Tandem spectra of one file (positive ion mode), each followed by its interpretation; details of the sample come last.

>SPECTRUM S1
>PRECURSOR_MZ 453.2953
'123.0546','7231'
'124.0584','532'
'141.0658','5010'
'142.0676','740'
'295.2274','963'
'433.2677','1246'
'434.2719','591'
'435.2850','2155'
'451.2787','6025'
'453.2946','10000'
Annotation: Losses from the precursor: H2O to 435.2850. Tentative formulas, best first: C24H41N2O6+ 0.68. Top candidate: [M+H]+ of C24H40N2O6. Under C24H41N2O6+: main product ions: 435.2850 C24H39N2O5+, 141.0658 C6H9N2O2+, 123.0546 C6H7N2O+. It comes off at 4.6 min.

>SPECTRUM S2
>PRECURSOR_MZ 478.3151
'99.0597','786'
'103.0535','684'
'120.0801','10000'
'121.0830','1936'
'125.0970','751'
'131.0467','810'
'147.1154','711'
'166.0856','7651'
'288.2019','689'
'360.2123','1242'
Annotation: Low-mass fragments fit 120.0801 C8H10N+, 103.0535 C8H7+. It comes off at 4.8 min.

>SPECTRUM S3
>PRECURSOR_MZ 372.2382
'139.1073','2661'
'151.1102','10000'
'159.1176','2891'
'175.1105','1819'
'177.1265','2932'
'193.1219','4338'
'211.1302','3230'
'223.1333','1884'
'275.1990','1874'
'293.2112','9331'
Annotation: Unknown. It comes off at 4.9 min.

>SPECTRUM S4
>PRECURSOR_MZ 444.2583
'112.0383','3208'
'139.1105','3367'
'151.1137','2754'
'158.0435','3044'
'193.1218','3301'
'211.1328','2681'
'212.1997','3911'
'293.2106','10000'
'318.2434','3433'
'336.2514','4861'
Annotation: Tentative formulas, best first: C22H38NO8+ 0.42. It comes off at 5.0 min.

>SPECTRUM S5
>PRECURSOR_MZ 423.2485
'113.0337','3982' (C4H5N2O2+)
'133.1006','1186' (C10H13+)
'147.1159','1378' (C11H15+)
'157.1024','1394'
'175.1086','2241'
'193.1215','9824' (C12H17O2+)
'194.1265','1309'
'211.1321','10000' (C12H19O3+)
'212.1390','1387'
'293.2083','2810'
Annotation: Tentative composition C22H35N2O6+. Confidence 0.56. It comes off at 5.1 min.
Candidates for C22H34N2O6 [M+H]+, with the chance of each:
- COC(=O)C12CC3CC(C1)C(OC(=O)N1CCC(NC(=O)OC(C)(C)C)C1)C(C3)C2 (0.16)
- none of these (0.84)

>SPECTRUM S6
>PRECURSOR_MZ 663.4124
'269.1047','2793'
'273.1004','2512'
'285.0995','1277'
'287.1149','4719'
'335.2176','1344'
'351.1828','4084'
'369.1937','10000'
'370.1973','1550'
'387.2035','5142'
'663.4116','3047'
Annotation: Tentative formulas, best first: C43H55N2O4+ 0.11. It comes off at 5.9 min.

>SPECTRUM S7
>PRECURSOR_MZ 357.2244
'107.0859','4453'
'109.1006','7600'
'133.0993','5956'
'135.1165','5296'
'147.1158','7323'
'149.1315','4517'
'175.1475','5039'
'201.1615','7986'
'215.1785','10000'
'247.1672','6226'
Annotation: Low-mass fragments fit 149.1315 C11H17+, 135.1165 C10H15+, 109.1006 C8H13+, 107.0859 C8H11+. Tentative formulas, best first: C19H33O6+ 0.41. It comes off at 5.9 min.

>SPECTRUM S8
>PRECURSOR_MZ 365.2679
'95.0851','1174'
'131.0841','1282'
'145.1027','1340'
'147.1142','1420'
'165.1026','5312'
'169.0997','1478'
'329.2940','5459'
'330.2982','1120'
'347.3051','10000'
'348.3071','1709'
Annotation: Tentative composition C22H37O4+. Some main peaks are unassigned, so the spectrum may be mixed. It comes off at 6.2 min.

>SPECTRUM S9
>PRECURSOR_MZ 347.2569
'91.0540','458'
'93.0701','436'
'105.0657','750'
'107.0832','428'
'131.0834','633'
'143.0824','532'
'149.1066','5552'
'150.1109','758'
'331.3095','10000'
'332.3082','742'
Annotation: Tentative composition C22H35O3+. Some main peaks are unassigned, so the spectrum may be mixed. It comes off at 6.5 min.

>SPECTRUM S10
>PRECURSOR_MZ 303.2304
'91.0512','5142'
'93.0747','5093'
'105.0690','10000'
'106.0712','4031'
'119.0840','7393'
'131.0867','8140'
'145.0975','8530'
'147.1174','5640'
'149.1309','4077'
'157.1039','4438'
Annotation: Composition C20H31O2+; not identified further. Some main peaks are unassigned, so the spectrum may be mixed. It comes off at 6.6 min.

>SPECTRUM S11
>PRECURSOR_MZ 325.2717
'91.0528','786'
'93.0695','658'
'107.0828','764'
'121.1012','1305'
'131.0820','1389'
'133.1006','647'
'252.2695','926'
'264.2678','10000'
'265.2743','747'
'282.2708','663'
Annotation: Low-mass fragments fit 121.1012 C9H13+, 93.0695 C7H9+. It comes off at 7.0 min.

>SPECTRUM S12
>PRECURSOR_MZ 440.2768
'107.0863','1155' (C8H11+)
'189.1635','1125' (C14H21+)
'228.0999','1393' (C14H14NO2+)
'242.1143','2778' (C15H16NO2+ loss of C12H22O2)
'248.1613','1522' (C15H22NO2+ loss of C12H16O2)
'324.1950','2903' (C21H26NO2+ loss of C6H12O2)
'370.2003','1459' (C22H28NO4+ loss of C5H10)
'394.2706','4255' (C26H36NO2+ loss of CH2O2)
'395.2757','1633'
'440.2771','10000' (C27H38NO4+ precursor)
Annotation: Tentative composition C27H38NO4+. This scan alone may not settle the call. Confidence 0.83. It comes off at 7.5 min.

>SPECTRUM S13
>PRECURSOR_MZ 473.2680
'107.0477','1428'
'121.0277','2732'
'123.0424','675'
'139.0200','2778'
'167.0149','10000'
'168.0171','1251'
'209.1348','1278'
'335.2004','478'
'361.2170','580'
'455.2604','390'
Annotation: Tentative formulas, best first: C23H41N2O6S+ 0.09. It comes off at 7.6 min.

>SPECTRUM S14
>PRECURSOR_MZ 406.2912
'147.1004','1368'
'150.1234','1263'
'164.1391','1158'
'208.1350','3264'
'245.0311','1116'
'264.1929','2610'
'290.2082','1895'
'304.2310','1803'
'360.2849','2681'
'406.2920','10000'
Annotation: Losses from the precursor: CH2O2 to 360.2849. It comes off at 7.7 min.

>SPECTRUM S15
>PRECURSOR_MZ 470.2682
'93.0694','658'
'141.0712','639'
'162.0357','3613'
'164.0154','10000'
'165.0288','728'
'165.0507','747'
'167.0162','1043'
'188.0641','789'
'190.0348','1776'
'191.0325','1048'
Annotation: Low-mass fragments fit 93.0694 C7H9+. It comes off at 7.7 min.

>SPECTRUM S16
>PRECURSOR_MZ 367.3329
'95.0912','2529'
'117.0696','3113' (C9H9+)
'131.0813','4749'
'133.1003','3518' (C10H13+)
'143.0859','3064' (C11H11+)
'145.1013','8516' (C11H13+)
'147.1129','3184'
'157.1001','3362' (C12H13+)
'159.1149','10000' (C12H15+)
'367.3280','4180'
Annotation: Tentative composition C27H43+. Confidence 0.54. It comes off at 8.6 min.

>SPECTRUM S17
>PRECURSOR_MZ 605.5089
'123.1180','832'
'163.1153','539'
'282.2834','721'
'284.8096','557'
'323.2531','5811' (C18H36NaO3+)
'324.2527','1547'
'547.4797','920'
'603.4880','656'
'603.5475','615'
'605.5098','10000' (C36H70NaO5+ precursor)
Annotation: Tentative composition C36H70NaO5+. Another ion of the same compound would help confirm this. Confidence 0.81. It comes off at 10.1 min.

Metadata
Source: Mus musculus
Mass spectrometer: impact
Extract: methanol-water (1:1)
Health: healthy
Method: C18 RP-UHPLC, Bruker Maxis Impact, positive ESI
Material: caecum tissue
Dataset: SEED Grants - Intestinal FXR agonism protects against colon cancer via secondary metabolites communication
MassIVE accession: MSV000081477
